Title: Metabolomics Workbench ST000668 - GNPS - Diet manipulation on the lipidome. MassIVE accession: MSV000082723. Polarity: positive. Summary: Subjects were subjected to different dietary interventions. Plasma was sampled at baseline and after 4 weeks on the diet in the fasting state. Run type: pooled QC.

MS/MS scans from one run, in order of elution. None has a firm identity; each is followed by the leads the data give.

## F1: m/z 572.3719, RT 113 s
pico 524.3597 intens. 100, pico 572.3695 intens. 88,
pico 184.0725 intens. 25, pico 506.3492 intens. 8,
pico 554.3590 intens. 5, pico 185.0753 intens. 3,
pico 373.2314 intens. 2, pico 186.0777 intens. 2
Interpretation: Ion formula probably C30H55NO7P+. This scan alone may not settle the call.

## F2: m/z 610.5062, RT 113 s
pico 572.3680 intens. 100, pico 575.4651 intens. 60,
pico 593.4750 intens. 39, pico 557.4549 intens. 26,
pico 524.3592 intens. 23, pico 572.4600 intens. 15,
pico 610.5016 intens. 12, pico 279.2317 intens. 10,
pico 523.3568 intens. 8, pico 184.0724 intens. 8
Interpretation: Ion formula probably C36H68NO6+. This scan alone may not settle the call.

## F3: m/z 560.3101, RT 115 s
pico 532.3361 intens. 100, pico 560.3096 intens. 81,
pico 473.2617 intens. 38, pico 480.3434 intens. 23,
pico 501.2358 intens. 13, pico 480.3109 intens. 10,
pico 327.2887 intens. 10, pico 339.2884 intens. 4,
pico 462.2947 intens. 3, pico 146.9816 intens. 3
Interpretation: Neutral losses: C3H9N to 501.2358, HPO3 to 480.3434. Ion formula probably C26H52KNO7P+. This ion alone may not settle the call.

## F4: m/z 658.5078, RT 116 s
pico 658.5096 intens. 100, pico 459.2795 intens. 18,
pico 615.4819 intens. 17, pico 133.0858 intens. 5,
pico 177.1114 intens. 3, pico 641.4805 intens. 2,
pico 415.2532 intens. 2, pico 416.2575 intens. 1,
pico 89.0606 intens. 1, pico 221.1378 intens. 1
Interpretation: Neutral losses: NH3 to 641.4805. Ion formula probably C33H72NO11+.
Ranked candidates for C33H68O11 [M+NH4]+: CCCCCCCCCCCC(C)OCCOCCOCCOCCOCCOCCOCCOCCOCCOCCO 0.28; C13-Alcohol-10-ethoxylate, CCCCCCCCCCCCCOCCOCCOCCOCCOCCOCCOCCOCCOCCOCCO 0.10; other 0.62

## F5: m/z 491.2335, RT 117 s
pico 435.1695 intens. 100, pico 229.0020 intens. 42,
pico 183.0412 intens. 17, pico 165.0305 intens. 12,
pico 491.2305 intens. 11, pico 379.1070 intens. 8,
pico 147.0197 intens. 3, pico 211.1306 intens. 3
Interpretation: Neutral losses: C4H8 to 435.1695. Ion formula probably C23H41O7P2+.

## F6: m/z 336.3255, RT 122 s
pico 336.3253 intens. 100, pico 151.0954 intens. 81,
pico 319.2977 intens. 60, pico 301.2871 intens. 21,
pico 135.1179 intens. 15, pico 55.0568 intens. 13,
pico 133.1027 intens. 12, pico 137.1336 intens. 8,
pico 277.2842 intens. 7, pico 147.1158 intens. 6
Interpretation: Neutral losses: NH3 to 319.2977, H2O + NH3 to 301.2871. Ion formula probably C22H42NO+.

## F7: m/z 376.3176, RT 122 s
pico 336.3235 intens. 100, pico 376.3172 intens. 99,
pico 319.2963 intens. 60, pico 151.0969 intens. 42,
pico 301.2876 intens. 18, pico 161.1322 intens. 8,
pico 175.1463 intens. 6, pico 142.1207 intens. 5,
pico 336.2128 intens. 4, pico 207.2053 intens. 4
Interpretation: Neutral losses: C2H5NO2 to 301.2876. Low-mass fragments fit 161.1322 C12H17+.

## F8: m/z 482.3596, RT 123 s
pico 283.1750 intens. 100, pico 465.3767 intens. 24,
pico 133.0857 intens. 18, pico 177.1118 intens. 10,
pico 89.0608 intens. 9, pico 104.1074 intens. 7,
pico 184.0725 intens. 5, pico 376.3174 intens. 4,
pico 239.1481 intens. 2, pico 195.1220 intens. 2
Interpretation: Ion formula probably C24H53NO6P+.

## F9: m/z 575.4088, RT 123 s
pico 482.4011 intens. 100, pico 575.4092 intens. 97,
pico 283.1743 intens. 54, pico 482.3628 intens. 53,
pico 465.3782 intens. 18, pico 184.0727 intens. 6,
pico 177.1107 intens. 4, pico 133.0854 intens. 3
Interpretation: Ion formula probably C29H60NaO9+. This ion alone may not settle the call.

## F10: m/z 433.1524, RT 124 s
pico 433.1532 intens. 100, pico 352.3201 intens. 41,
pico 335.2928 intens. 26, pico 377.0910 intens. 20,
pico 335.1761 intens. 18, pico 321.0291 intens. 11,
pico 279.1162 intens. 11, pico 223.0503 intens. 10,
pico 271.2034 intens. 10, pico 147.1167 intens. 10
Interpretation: Neutral losses: C4H8 to 377.0910, H3PO4 to 335.1761. Low-mass fragments fit 147.1167 C11H15+.

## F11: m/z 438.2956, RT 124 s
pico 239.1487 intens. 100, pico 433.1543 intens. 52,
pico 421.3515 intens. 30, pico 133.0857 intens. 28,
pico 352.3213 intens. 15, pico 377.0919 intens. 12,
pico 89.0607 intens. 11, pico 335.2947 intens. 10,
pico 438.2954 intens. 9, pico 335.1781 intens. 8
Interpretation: Ion formula probably C21H45NO6P+.

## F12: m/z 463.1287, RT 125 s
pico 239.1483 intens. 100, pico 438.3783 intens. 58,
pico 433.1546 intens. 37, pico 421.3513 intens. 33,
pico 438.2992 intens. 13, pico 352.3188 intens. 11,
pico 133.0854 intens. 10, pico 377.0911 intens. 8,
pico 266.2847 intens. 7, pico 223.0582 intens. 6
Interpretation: Composition C23H22F3N2O3S+; not identified further. This scan alone may not settle the call. Some main peaks are unassigned, so the spectrum may be mixed.

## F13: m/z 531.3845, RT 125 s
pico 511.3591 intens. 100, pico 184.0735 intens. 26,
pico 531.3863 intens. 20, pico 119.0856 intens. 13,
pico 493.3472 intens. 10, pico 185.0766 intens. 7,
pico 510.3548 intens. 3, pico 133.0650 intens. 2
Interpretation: Ion formula probably C27H56NaO8+. This ion alone may not settle the call.

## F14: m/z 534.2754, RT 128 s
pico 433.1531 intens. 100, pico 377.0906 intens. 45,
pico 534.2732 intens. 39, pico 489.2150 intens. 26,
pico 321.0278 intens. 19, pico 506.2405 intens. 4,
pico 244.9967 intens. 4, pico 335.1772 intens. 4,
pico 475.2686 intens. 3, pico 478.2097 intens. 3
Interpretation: Candidate ion formulas, none certain: C29H41KN3O4+ (91% of fragment height).

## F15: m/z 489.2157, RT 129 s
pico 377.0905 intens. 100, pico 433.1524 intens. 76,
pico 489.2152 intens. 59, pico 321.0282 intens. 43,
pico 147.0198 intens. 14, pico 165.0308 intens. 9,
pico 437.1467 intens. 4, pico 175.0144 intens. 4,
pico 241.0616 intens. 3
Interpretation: Neutral losses: C4H8 to 433.1524. Candidate ion formulas, none certain: C28H35NaO4P+ (93% of fragment height).

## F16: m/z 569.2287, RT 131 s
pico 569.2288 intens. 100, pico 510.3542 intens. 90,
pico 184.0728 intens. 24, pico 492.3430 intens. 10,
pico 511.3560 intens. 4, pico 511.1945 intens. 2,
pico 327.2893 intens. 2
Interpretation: Ion formula probably C33H38KO6+. This ion alone may not settle the call.

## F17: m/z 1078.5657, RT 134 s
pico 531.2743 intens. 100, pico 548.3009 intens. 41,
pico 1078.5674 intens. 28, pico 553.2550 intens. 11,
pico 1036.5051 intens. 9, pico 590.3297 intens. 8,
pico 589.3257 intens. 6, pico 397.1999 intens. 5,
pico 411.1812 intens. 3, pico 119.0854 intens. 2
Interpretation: Ion formula probably C66H80NO12+. This ion alone may not settle the call. Some main peaks are unassigned, so the spectrum may be mixed.

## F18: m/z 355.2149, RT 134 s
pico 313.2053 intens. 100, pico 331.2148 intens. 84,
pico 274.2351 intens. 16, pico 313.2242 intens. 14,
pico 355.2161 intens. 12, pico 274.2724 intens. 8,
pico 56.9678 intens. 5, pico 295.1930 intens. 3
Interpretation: Neutral losses: C2H2O to 313.2053. Candidate ion formulas, none certain: C17H31N4O2S+ (74% of fragment height).

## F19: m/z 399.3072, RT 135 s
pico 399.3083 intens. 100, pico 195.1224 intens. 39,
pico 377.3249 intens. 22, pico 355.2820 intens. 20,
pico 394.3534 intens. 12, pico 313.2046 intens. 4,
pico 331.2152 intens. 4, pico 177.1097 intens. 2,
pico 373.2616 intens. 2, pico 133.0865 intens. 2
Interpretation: Ion formula probably C23H43O5+. Possibly formed in the source.

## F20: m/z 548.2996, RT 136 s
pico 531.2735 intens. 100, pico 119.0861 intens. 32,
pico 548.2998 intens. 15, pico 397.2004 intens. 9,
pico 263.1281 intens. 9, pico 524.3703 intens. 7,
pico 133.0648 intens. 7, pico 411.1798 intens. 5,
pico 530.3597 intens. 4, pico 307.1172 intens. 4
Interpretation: Neutral losses: NH3 to 531.2735. Ion C33H42NO6+, likely [M+NH4]+ of C33H38O6; structure open.

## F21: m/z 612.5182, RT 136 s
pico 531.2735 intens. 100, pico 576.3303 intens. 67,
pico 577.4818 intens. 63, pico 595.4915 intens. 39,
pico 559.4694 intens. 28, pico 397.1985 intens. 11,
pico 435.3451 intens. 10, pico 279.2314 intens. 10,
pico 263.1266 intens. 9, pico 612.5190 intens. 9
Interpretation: Neutral losses: NH3 to 595.4915, H2O + NH3 to 577.4818. Ion C36H70NO6+, likely [M+NH4]+ of C36H66O6; structure open. Some main peaks are unassigned, so the spectrum may be mixed.

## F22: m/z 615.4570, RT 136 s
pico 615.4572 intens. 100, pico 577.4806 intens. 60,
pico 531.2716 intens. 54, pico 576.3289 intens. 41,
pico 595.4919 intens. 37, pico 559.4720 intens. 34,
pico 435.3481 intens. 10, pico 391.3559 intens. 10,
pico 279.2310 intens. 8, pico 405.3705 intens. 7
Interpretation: Ion formula probably C36H64NaO6+. Some main peaks are unassigned, so the spectrum may be mixed.

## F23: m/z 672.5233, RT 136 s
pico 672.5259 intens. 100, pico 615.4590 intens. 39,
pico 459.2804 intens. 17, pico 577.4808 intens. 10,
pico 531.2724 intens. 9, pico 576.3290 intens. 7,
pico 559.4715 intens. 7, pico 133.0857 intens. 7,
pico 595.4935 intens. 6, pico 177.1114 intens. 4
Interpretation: Ion C34H74NO11+, likely [M+NH4]+ of C34H70O11; structure open.

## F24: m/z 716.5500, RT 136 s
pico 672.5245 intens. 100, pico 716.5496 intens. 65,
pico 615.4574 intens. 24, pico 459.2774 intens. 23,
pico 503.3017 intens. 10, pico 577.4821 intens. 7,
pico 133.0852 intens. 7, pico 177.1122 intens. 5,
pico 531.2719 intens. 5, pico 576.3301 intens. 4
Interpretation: Ion formula probably C36H78NO12+.

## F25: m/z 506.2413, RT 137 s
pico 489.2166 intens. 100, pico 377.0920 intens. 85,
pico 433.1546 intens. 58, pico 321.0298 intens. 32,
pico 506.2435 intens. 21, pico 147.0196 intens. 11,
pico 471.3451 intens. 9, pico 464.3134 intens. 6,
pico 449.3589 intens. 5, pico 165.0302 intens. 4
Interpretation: Neutral losses: NH3 to 489.2166. Ion C23H42NO7P2+, likely [M+NH4]+ of C23H38O7P2; structure open.
Ranked candidates for C23H38O7P2 [M+NH4]+: CC(C)(C)c1cc(C(C)(C)C)c(OP2OCC3(CO2)COP(=O)(O)OC3)c(C(C)(C)C)c1 (in silico) 0.18; other 0.82

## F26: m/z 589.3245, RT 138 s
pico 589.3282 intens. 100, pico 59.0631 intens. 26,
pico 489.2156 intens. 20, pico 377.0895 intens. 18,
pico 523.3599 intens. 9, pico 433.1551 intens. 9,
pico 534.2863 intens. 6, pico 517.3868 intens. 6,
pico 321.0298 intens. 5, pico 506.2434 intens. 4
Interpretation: Ion formula probably C35H45N2O6+. This ion alone may not settle the call.

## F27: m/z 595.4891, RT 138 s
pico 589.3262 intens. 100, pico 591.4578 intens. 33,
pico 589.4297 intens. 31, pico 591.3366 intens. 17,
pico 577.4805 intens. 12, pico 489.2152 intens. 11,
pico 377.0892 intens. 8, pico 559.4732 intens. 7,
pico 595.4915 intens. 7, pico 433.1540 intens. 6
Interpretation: Neutral losses: H2O to 577.4805. Ion formula probably C36H67O6+. This ion alone may not settle the call. Some main peaks are unassigned, so the spectrum may be mixed.

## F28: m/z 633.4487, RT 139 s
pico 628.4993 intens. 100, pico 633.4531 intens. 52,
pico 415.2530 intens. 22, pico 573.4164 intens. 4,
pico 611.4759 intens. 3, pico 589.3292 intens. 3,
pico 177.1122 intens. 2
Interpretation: Ion formula probably C32H66NaO10+. This ion alone may not settle the call. Some main peaks are unassigned, so the spectrum may be mixed.

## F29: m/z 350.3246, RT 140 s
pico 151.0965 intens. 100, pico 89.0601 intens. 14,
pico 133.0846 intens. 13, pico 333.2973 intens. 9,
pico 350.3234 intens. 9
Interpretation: Tentatively 2-[2-(2-tridecoxyethoxy)ethoxy]ethanol, CCCCCCCCCCCCCOCCOCCOCCO or a related isomer (C19H40O4, [M+NH4]+).
Ranked candidates for C19H40O4 [M+NH4]+: 2-[2-(2-tridecoxyethoxy)ethoxy]ethanol, CCCCCCCCCCCCCOCCOCCOCCO 0.51; other 0.49

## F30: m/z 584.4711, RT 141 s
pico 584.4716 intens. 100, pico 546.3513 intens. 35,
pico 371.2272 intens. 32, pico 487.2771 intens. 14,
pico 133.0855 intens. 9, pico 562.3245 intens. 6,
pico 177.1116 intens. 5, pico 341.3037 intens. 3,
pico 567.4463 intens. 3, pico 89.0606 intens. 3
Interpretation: Composition C30H66NO9+; not identified further.

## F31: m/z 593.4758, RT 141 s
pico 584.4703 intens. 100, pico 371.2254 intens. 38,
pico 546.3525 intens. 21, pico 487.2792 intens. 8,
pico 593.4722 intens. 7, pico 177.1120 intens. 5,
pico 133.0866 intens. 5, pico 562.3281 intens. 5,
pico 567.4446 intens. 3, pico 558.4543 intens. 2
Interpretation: Ion formula probably C36H65O6+. This ion alone may not settle the call. Some main peaks are unassigned, so the spectrum may be mixed.

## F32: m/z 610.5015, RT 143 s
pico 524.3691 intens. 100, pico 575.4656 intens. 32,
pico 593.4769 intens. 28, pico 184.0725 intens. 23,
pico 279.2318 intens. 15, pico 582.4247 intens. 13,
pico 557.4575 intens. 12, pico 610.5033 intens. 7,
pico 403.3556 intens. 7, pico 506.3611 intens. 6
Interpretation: Neutral losses: NH3 to 593.4769, H2O + NH3 to 575.4656. Ion formula probably C36H68NO6+. Some main peaks are unassigned, so the spectrum may be mixed.

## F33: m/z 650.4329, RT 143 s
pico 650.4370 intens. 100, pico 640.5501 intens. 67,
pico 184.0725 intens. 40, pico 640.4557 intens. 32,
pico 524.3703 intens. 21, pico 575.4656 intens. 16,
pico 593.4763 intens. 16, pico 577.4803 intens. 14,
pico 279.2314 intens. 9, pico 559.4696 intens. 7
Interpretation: Ion formula probably C33H65NO9P+. This scan alone may not settle the call.

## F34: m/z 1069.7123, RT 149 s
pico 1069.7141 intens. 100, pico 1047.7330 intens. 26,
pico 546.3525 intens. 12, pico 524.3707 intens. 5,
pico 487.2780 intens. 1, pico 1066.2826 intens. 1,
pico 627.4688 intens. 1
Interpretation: Ion formula probably C52H108N2NaO14P2+.
